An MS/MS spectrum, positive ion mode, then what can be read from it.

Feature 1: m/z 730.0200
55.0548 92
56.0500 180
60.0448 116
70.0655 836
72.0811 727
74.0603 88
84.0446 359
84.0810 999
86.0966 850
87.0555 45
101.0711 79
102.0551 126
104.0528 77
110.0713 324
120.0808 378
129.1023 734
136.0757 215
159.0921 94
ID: Small ions: 159.0921 C10H11N2+, 136.0757 C8H10NO+, 129.1023 C6H13N2O+, 120.0808 C8H10N+, 110.0713 C5H8N3+, 102.0551 C4H8NO2+, 101.0711 C4H9N2O+, 86.0966 C5H12N+, 84.0810 C5H10N+, 84.0446 C4H6NO+, 74.0603 C3H8NO+, 72.0811 C4H10N+, 70.0655 C4H8N+, 60.0448 C2H6NO+, 56.0500 C3H6N+, 55.0548 C4H7+. Eluted at 3.9 min.

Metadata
Organism: Mus musculus
Mass spectrometer: Q Exactive
Preparation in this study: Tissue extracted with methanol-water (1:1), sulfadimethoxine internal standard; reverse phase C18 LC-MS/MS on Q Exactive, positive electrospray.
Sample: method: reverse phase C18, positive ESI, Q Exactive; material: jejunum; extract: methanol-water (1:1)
Data set: ABX 3D Mouse Plates 1-16
Tags: 3DMouse
